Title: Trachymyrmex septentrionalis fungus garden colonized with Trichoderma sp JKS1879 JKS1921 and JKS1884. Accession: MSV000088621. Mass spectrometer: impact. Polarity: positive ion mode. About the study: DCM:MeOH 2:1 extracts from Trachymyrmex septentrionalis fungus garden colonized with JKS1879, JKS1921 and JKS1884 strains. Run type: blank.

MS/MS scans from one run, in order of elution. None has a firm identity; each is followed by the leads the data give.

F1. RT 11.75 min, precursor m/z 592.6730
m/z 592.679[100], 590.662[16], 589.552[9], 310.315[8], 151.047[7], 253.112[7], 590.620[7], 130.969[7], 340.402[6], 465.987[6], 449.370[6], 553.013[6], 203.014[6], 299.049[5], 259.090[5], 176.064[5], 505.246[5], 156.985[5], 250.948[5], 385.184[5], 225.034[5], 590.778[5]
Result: Tentative composition C41H86N+. This scan alone may not settle the call.

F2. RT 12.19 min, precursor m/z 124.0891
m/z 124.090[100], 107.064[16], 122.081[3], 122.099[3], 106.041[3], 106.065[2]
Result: Losses from the precursor: NH3 to 107.064. No confident formula. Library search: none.

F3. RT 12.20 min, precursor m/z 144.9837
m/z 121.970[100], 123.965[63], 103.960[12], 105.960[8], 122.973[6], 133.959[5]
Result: Tentative composition C5H2N2NaS+. This scan alone may not settle the call. Some main peaks are unassigned, so the spectrum may be mixed.

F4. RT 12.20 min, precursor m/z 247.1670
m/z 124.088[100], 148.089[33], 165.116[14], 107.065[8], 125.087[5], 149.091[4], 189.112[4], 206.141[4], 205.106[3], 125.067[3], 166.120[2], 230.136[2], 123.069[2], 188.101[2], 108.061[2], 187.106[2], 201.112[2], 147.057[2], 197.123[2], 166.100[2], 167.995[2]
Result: Tentative composition C12H19N6+. This ion alone may not settle the call. Confidence 0.84.
Assigned peaks: 124.088: C6H10N3+ | 148.089: C8H10N3+ loss of C4H9N3

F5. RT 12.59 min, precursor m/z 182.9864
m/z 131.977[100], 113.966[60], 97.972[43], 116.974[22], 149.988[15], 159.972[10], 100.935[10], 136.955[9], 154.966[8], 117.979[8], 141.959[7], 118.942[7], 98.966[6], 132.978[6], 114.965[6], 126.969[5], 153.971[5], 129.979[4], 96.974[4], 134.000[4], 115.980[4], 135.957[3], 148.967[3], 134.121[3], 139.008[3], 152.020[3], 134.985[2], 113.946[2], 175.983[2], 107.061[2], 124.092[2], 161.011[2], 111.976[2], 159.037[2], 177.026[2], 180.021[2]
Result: Reads as inorganic or metal-containing ion. Confidence 0.80.

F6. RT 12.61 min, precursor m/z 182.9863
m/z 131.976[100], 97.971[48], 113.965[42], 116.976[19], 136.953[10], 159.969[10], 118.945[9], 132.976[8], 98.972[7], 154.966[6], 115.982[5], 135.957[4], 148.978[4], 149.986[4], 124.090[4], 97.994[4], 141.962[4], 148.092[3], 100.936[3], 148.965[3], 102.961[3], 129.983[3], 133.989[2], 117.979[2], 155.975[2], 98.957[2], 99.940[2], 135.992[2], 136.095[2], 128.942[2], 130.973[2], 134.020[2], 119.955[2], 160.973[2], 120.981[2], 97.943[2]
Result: Reads as inorganic or metal-containing ion. Confidence 0.80.

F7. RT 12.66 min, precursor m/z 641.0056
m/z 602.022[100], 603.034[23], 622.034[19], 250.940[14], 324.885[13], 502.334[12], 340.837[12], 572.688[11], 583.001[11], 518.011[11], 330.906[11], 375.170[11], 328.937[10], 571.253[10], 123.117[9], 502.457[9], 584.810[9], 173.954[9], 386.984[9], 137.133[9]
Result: By mass alone: 137.133 C10H17+, 123.117 C9H15+. No confident formula. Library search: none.

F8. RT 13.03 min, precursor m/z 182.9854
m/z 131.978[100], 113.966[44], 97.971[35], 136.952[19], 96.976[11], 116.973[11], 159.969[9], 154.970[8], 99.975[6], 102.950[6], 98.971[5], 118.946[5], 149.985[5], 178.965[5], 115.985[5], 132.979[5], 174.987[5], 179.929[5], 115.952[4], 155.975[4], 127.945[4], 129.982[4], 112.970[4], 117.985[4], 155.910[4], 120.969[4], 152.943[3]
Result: Reads as inorganic or metal-containing ion. Confidence 0.80.
